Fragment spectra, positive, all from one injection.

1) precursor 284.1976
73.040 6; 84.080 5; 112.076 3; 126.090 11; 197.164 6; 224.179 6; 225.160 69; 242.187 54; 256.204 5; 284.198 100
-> Mass differences fit C2H2O to 242.187. Assigned ions: 242.187 C12H24N3O2+, 225.160 C12H21N2O2+. C14H26N3O3+; most likely C14H25N3O3 as [M+H]+. No structure assigned. Observed at 1.0 min.
Candidates for C14H25N3O3 [M+H]+, with the chance of each: CC(=O)NCCCCC1NC(=O)C(CC(C)C)NC1=O (in silico) (0.13) | none of these (0.87)

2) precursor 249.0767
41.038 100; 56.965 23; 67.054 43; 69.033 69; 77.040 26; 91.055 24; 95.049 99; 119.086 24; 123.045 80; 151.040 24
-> Best ion formula, uncertain: C13H13O5+. A better scan would help confirm this. Observed at 0.9 min.

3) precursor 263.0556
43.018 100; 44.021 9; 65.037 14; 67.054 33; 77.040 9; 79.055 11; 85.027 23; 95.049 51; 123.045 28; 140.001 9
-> Fragment formulas: 123.045 C7H7O2+, 95.049 C6H7O+, 85.027 C4H5O2+, 67.054 C5H7+, 65.037 C5H5+, 43.018 C2H3O+. Best ion formula, uncertain: C13H11O6+. Observed at 0.9 min.
Candidates for C13H10O6 [M+H]+, with the chance of each: CC1=CC(=O)C(=Cc2c(O)cc(C)oc2=O)C(=O)O1 (0.30) | none of these (0.70)

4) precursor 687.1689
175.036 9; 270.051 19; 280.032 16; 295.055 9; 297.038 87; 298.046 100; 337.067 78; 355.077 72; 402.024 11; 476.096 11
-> Ranked ion formulas (unconfirmed): C28H35N2O16S+, score 0.18. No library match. Observed at 1.0 min.

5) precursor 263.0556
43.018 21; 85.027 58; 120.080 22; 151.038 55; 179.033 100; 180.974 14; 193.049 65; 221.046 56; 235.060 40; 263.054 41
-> Mass differences fit CO to 235.060, C2H2O to 221.046. Low-mass fragments fit 43.018 C2H3O+. Formula: undetermined. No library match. Observed at 0.9 min.

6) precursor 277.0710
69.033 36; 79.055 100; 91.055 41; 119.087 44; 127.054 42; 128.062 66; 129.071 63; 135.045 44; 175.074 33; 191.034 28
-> Main product ions: 135.045 C8H7O2+, 129.071 C10H9+, 127.054 C10H7+, 79.055 C6H7+. C14H13O6+; most likely C14H12O6 as [M+H]+. No structure assigned. Observed at 0.8 min.

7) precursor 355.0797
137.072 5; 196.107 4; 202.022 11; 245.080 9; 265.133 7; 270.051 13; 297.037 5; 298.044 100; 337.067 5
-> Ion formula C19H15O7+; adduct and structure open. A better scan would help confirm this. Observed at 0.9 min.

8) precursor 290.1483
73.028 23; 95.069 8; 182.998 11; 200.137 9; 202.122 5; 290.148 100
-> C13H21N3NaO3+; most likely C13H21N3O3 as [M+Na]+. No structure assigned. Another ion of the same compound would help confirm this. Observed at 0.7 min.

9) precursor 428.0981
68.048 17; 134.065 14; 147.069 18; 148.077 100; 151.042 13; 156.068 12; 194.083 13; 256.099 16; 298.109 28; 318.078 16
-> Best ion formula, uncertain: C21H18NO9+. A better scan would help confirm this. Observed at 1.0 min.

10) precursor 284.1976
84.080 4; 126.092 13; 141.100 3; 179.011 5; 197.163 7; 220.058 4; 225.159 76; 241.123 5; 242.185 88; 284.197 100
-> Mass differences fit C2H2O to 242.185. C14H26N3O3+; most likely C14H25N3O3 as [M+H]+. No structure assigned. Observed at 1.0 min.
Candidates for C14H25N3O3 [M+H]+, with the chance of each: CC(=O)NCCCCC1NC(=O)C(CC(C)C)NC1=O (in silico) (0.13) | none of these (0.87)

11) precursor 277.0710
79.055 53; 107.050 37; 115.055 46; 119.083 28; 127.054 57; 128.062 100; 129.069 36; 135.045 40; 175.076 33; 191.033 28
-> Fragment formulas: 127.054 C10H7+, 115.055 C9H7+, 79.055 C6H7+. C14H13O6+; most likely C14H12O6 as [M+H]+. No structure assigned. Observed at 0.9 min.

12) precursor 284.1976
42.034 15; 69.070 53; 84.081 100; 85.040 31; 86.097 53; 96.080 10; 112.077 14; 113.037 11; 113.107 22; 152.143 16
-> Ion formula C14H26N3O3+; adduct and structure open. A better scan would help confirm this. Observed at 1.0 min.
Candidates for C14H25N3O3 [M+H]+, with the chance of each: CC(=O)NCCCCC1NC(=O)C(CC(C)C)NC1=O (in silico) (0.12) | none of these (0.88)

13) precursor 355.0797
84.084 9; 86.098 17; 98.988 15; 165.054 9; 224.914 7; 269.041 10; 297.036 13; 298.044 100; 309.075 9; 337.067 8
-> Ion formula C19H15O7+; adduct and structure open. A better scan would help confirm this. Observed at 1.0 min.

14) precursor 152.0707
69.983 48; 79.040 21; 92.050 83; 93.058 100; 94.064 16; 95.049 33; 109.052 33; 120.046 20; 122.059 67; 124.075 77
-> Mass differences fit CO to 124.075, CH2O to 122.059, C2H4O2 to 92.050. Fragment formulas: 124.075 C7H10NO+, 122.059 C7H8NO+, 92.050 C6H6N+. [M+H]+ of C8H9NO2; best candidate, uncertain: N-(4-methoxyphenyl)formamide, COc1ccc(NC=O)cc1. Observed at 1.1 min.
Candidates for C8H9NO2 [M+H]+, with the chance of each: N-(4-methoxyphenyl)formamide, COc1ccc(NC=O)cc1 (0.64) | 4-(methoxyamino)benzaldehyde, CONc1ccc(C=O)cc1 (0.04) | none of these (0.32)

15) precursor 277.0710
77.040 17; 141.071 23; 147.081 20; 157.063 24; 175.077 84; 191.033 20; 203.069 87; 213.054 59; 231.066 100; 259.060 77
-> Mass differences fit H2O to 259.060, CH2O2 to 231.066, CH2O2 + H2O to 213.054, C2H2O3 to 203.069. Ranked ion formulas (unconfirmed): C13H14N2O3P+, score 0.18. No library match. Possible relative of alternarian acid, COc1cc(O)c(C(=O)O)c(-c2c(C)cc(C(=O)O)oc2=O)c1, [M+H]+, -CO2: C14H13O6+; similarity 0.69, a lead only. Observed at 0.9 min.

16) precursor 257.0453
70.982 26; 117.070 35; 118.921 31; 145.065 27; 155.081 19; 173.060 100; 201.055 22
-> Best ion formula, uncertain: C14H9O5+. Another ion of the same compound would help confirm this. Observed at 0.6 min.

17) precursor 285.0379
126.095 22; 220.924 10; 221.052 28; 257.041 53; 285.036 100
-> Mass differences fit CO to 257.041. Ion formula C13H10NaO6+; adduct and structure open. Another ion of the same compound would help confirm this. Observed at 0.9 min.

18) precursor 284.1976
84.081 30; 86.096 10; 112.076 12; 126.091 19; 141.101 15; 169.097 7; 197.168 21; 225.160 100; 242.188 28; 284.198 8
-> Mass differences fit C2H2O to 242.188. Main product ions: 225.160 C12H21N2O2+, 84.081 C5H10N+. C14H26N3O3+; most likely C14H25N3O3 as [M+H]+. No structure assigned. Observed at 1.0 min.
Candidates for C14H25N3O3 [M+H]+, with the chance of each: CC(=O)NCCCCC1NC(=O)C(CC(C)C)NC1=O (in silico) (0.13) | none of these (0.87)

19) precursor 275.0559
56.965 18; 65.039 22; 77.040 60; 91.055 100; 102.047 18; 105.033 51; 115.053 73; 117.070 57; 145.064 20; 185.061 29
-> Best ion formula, uncertain: C14H11O6+. A better scan would help confirm this. Observed at 0.6 min.

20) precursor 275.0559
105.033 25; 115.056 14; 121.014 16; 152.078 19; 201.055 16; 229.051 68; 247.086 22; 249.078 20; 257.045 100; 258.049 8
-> Mass differences fit H2O to 257.045, CH2O2 to 229.051, C2H2O3 to 201.055. Fragments: 257.045 C14H9O5+, 229.051 C13H9O4+, 201.055 C12H9O3+, 105.033 C7H5O+. C14H11O6+; most likely C14H10O6 as [M+H]+. No structure assigned. Observed at 0.6 min.

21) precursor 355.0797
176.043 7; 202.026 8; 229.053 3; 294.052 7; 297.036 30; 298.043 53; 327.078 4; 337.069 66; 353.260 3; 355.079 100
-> Mass differences fit H2O to 337.069. Fragment formulas: 337.069 C19H13O6+, 297.036 C16H9O6+. Best ion formula, uncertain: C19H15O7+. Observed at 1.0 min.

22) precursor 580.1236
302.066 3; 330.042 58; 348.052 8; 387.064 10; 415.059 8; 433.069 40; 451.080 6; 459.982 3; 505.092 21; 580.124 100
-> Mass differences fit C2H5NO2 to 505.092, C5H7NO3 to 451.080. Best ion formula, uncertain: C24H26N3O12S+. A better scan would help confirm this. Observed at 1.0 min.

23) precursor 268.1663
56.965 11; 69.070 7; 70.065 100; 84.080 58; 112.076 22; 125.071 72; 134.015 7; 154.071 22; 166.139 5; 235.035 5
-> C13H22N3O3+; most likely C13H21N3O3 as [M+H]+. No structure assigned. A better scan would help confirm this. Observed at 0.7 min.
Candidates for C13H21N3O3 [M+H]+, with the chance of each: CC(=O)NCCCCC1NC(=O)C2CCCN2C1=O (in silico) (0.18) | none of these (0.82)

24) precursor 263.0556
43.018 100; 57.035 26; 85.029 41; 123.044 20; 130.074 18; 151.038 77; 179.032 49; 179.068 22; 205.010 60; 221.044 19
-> Mass differences fit C2H2O to 221.044. Main product ions: 151.038 C8H7O3+, 43.018 C2H3O+. C13H11O6+; most likely C13H10O6 as [M+H]+. No structure assigned. Observed at 0.9 min.
Candidates for C13H10O6 [M+H]+, with the chance of each: CC1=CC(=O)C(=Cc2c(O)cc(C)oc2=O)C(=O)O1 (0.23) | Erubescenschromone A, CC1=CC(=O)C2(COc3cc(O)c(O)cc3C2=O)O1 (0.05) | none of these (0.72)

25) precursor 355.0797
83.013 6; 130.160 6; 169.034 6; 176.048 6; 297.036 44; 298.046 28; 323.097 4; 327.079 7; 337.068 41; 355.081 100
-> Mass differences fit H2O to 337.068. Best ion formula, uncertain: C19H15O7+. Observed at 0.9 min.

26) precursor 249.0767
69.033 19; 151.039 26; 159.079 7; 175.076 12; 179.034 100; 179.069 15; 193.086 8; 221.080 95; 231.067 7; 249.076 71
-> Mass differences fit CO to 221.080, C2H2O3 to 175.076. Best ion formula, uncertain: C13H13O5+. A better scan would help confirm this. Observed at 0.9 min.

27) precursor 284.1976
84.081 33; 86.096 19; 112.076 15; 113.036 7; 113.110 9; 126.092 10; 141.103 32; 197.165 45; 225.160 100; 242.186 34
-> Mass differences fit C2H2O to 242.186. Main product ions: 242.186 C12H24N3O2+, 225.160 C12H21N2O2+, 197.165 C11H21N2O+, 84.081 C5H10N+. C14H26N3O3+; most likely C14H25N3O3 as [M+H]+. No structure assigned. Observed at 1.0 min.
Candidates for C14H25N3O3 [M+H]+, with the chance of each: CC(=O)NCCCCC1NC(=O)C(CC(C)C)NC1=O (in silico) (0.13) | none of these (0.87)

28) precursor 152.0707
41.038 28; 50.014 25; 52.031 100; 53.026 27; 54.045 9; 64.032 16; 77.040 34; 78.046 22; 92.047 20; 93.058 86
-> Mass differences fit C2H5NO2 to 77.040. Assigned ions: 77.040 C6H5+, 41.038 C3H5+. C8H10NO2+; most likely C8H9NO2 as [M+H]+. No structure assigned. Observed at 1.1 min.
Candidates for C8H9NO2 [M+H]+, with the chance of each: 3-(3-pyridinyl)propanoic acid, O=C(O)CCc1cccnc1 (0.12) | Methyl 3-aminobenzoate, COC(=O)c1cccc(N)c1 (0.05) | none of these (0.83)

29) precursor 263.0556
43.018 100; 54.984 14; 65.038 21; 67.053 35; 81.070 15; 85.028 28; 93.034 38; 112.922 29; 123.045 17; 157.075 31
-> Assigned ions: 93.034 C6H5O+, 85.028 C4H5O2+, 67.053 C5H7+, 43.018 C2H3O+. Best ion formula, uncertain: C13H11O6+. Observed at 0.9 min.
Candidates for C13H10O6 [M+H]+, with the chance of each: CC1=CC(=O)C(=Cc2c(O)cc(C)oc2=O)C(=O)O1 (0.29) | none of these (0.71)

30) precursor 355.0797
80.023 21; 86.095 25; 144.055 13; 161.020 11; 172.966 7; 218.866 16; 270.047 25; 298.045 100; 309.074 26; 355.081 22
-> Mass differences fit CH2O2 to 309.074. Low-mass fragments fit 86.095 C5H12N+. Commonly read as 86.095 (leucine or isoleucine immonium), though other structures fit. Formula: undetermined. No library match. Observed at 1.0 min.

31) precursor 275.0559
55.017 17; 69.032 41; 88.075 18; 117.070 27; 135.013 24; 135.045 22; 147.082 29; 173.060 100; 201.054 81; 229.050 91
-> Mass differences fit CH2O2 to 229.050, C2H2O3 to 201.054. Low-mass fragments fit 88.075 C4H10NO+, 55.017 C3H3O+. Formula: undetermined. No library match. Observed at 0.6 min.

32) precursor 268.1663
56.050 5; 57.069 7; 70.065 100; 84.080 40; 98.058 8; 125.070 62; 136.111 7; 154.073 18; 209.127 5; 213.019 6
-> C13H22N3O3+; most likely C13H21N3O3 as [M+H]+. No structure assigned. A better scan would help confirm this. Observed at 0.7 min.
Candidates for C13H21N3O3 [M+H]+, with the chance of each: CC(=O)NCCCCC1NC(=O)C2CCCN2C1=O (in silico) (0.18) | none of these (0.82)

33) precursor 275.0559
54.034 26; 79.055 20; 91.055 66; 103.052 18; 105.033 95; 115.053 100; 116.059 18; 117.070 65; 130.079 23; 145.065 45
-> Best ion formula, uncertain: C14H11O6+. A better scan would help confirm this. Observed at 0.6 min.

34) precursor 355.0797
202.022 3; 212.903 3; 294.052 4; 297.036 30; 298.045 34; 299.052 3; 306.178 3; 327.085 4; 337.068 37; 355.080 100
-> Mass differences fit H2O to 337.068, CO to 327.085. Fragments: 337.068 C19H13O6+, 327.085 C18H15O6+, 299.052 C16H11O6+, 297.036 C16H9O6+. Best ion formula, uncertain: C19H15O7+. Observed at 1.0 min.

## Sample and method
Sample origin: Penicillium phoeniceum
MS platform: 6545 Q-TOF LC/MS
Preparation in this study: Cultures grown 11 days at 25 C, extracted with methanol or diluted in acetonitrile, analysed by LC-MS on an Agilent 6545 Q-TOF.
This injection: time: 11 days; extract: diluted in acetonitrile; medium: CY90; genotype: wild type; strain: CBS 249.31
Title: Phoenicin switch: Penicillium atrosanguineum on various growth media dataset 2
Tags: Penicillium, phoenicin
Accession: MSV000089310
